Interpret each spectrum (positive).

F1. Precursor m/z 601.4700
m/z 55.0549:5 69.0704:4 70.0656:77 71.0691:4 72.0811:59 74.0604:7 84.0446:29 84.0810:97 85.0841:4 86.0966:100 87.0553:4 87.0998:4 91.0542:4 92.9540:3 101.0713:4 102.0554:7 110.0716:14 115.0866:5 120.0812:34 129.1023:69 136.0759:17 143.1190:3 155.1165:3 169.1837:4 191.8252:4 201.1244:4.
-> Fragments with one fitting formula: 136.0759 C8H10NO+, 129.1023 C6H13N2O+, 120.0812 C8H10N+, 115.0866 C5H11N2O+, 110.0716 C5H8N3+, 102.0554 C4H8NO2+, 86.0966 C5H12N+, 84.0810 C5H10N+, 84.0446 C4H6NO+, 74.0604 C3H8NO+, 72.0811 C4H10N+, 70.0656 C4H8N+, 55.0549 C4H7+. Often a marker: 136.0759 (tyrosine immonium), 120.0812 (phenylalanine immonium), 86.0966 (leucine or isoleucine immonium); isomers are possible. RT 4.1 min.

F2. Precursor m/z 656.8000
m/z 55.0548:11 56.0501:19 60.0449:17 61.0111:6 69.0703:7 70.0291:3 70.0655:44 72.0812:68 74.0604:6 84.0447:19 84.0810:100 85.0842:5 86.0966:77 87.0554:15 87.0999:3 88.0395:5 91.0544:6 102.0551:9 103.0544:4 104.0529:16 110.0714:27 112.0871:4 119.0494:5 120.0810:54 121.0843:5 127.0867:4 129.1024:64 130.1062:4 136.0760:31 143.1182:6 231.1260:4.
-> Fragments with one fitting formula: 143.1182 C7H15N2O+, 136.0760 C8H10NO+, 129.1024 C6H13N2O+, 120.0810 C8H10N+, 110.0714 C5H8N3+, 102.0551 C4H8NO2+, 91.0544 C7H7+, 88.0395 C3H6NO2+, 87.0554 C3H7N2O+, 86.0966 C5H12N+, 84.0810 C5H10N+, 84.0447 C4H6NO+, 74.0604 C3H8NO+, 72.0812 C4H10N+, 70.0655 C4H8N+, 69.0703 C5H9+, 60.0449 C2H6NO+, 56.0501 C3H6N+, 55.0548 C4H7+. Often a marker: 136.0760 (tyrosine immonium), 120.0810 (phenylalanine immonium), 110.0714 (histidine immonium); isomers are possible. RT 4.3 min.

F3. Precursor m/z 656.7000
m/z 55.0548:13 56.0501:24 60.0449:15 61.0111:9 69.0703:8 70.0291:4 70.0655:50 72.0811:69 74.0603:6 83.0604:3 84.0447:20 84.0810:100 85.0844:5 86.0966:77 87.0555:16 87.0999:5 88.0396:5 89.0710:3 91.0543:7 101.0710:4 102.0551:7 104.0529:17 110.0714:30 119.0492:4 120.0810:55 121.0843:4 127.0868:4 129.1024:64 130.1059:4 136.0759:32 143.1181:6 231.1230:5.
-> Fragments with one fitting formula: 143.1181 C7H15N2O+, 136.0759 C8H10NO+, 129.1024 C6H13N2O+, 120.0810 C8H10N+, 110.0714 C5H8N3+, 102.0551 C4H8NO2+, 91.0543 C7H7+, 87.0555 C3H7N2O+, 86.0966 C5H12N+, 84.0810 C5H10N+, 84.0447 C4H6NO+, 74.0603 C3H8NO+, 72.0811 C4H10N+, 70.0655 C4H8N+, 69.0703 C5H9+, 60.0449 C2H6NO+, 56.0501 C3H6N+, 55.0548 C4H7+. Often a marker: 136.0759 (tyrosine immonium), 120.0810 (phenylalanine immonium), 110.0714 (histidine immonium); isomers are possible. RT 4.3 min.

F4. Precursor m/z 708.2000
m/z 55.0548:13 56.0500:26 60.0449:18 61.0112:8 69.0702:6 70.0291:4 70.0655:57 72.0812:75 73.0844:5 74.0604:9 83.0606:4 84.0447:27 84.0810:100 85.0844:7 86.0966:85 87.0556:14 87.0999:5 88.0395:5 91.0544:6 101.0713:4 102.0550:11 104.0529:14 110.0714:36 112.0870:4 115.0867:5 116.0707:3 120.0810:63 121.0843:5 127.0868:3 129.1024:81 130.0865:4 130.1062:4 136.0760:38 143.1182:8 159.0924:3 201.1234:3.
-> Fragments with one fitting formula: 143.1182 C7H15N2O+, 136.0760 C8H10NO+, 129.1024 C6H13N2O+, 120.0810 C8H10N+, 110.0714 C5H8N3+, 102.0550 C4H8NO2+, 91.0544 C7H7+, 87.0556 C3H7N2O+, 86.0966 C5H12N+, 84.0810 C5H10N+, 84.0447 C4H6NO+, 74.0604 C3H8NO+, 72.0812 C4H10N+, 70.0655 C4H8N+, 69.0702 C5H9+, 60.0449 C2H6NO+, 56.0500 C3H6N+, 55.0548 C4H7+. Often a marker: 136.0760 (tyrosine immonium), 120.0810 (phenylalanine immonium), 110.0714 (histidine immonium); isomers are possible. RT 4.3 min.

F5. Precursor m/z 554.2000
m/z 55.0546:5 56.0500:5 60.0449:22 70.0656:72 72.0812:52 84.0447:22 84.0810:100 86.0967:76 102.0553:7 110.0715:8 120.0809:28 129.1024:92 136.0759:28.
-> Fragments with one fitting formula: 136.0759 C8H10NO+, 129.1024 C6H13N2O+, 120.0809 C8H10N+, 110.0715 C5H8N3+, 102.0553 C4H8NO2+, 86.0967 C5H12N+, 84.0810 C5H10N+, 84.0447 C4H6NO+, 72.0812 C4H10N+, 70.0656 C4H8N+, 60.0449 C2H6NO+. Often a marker: 136.0759 (tyrosine immonium), 120.0809 (phenylalanine immonium), 86.0967 (leucine or isoleucine immonium); isomers are possible. RT 4.0 min.

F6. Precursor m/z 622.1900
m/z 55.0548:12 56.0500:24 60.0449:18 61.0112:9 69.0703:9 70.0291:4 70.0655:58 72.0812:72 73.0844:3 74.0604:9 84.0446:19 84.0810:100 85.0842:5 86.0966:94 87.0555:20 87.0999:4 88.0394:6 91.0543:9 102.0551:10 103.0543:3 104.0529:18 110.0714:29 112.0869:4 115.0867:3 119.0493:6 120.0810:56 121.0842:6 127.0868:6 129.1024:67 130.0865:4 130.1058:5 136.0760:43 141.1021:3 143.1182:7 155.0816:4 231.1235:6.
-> Fragments with one fitting formula: 143.1182 C7H15N2O+, 136.0760 C8H10NO+, 129.1024 C6H13N2O+, 127.0868 C6H11N2O+, 120.0810 C8H10N+, 110.0714 C5H8N3+, 102.0551 C4H8NO2+, 91.0543 C7H7+, 88.0394 C3H6NO2+, 87.0555 C3H7N2O+, 86.0966 C5H12N+, 84.0810 C5H10N+, 84.0446 C4H6NO+, 74.0604 C3H8NO+, 72.0812 C4H10N+, 70.0655 C4H8N+, 69.0703 C5H9+, 60.0449 C2H6NO+, 56.0500 C3H6N+, 55.0548 C4H7+. Often a marker: 136.0760 (tyrosine immonium), 120.0810 (phenylalanine immonium), 110.0714 (histidine immonium); isomers are possible. RT 4.3 min.

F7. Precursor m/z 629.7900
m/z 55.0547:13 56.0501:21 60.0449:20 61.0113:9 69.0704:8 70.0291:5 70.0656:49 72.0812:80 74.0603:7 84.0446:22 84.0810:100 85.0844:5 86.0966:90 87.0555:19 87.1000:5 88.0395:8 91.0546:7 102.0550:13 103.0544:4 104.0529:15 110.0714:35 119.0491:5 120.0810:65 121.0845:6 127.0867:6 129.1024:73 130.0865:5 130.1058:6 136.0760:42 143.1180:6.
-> Fragments with one fitting formula: 143.1180 C7H15N2O+, 136.0760 C8H10NO+, 130.0865 C6H12NO2+, 129.1024 C6H13N2O+, 127.0867 C6H11N2O+, 120.0810 C8H10N+, 110.0714 C5H8N3+, 102.0550 C4H8NO2+, 91.0546 C7H7+, 88.0395 C3H6NO2+, 87.0555 C3H7N2O+, 86.0966 C5H12N+, 84.0810 C5H10N+, 84.0446 C4H6NO+, 74.0603 C3H8NO+, 72.0812 C4H10N+, 70.0656 C4H8N+, 70.0291 C3H4NO+, 69.0704 C5H9+, 60.0449 C2H6NO+, 56.0501 C3H6N+, 55.0547 C4H7+. Often a marker: 136.0760 (tyrosine immonium), 120.0810 (phenylalanine immonium), 110.0714 (histidine immonium); isomers are possible. RT 4.3 min.

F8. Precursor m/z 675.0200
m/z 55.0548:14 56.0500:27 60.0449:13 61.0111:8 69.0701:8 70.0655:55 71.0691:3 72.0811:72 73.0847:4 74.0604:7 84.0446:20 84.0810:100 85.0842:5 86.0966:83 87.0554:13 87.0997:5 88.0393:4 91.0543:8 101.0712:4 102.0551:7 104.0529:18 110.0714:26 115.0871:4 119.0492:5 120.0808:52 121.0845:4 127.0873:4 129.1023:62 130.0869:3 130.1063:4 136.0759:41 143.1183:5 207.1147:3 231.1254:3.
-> Fragments with one fitting formula: 136.0759 C8H10NO+, 129.1023 C6H13N2O+, 120.0808 C8H10N+, 110.0714 C5H8N3+, 102.0551 C4H8NO2+, 91.0543 C7H7+, 87.0554 C3H7N2O+, 86.0966 C5H12N+, 84.0810 C5H10N+, 84.0446 C4H6NO+, 74.0604 C3H8NO+, 72.0811 C4H10N+, 70.0655 C4H8N+, 69.0701 C5H9+, 60.0449 C2H6NO+, 56.0500 C3H6N+, 55.0548 C4H7+. Often a marker: 136.0759 (tyrosine immonium), 120.0808 (phenylalanine immonium), 110.0714 (histidine immonium); isomers are possible. RT 4.3 min.

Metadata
Organism or sample type: Mus musculus
Acquired on: Q Exactive
Run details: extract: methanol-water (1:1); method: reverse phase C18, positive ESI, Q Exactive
Project: ABX 3D Mouse Plates 1-16
Tags: 3DMouse
Accession: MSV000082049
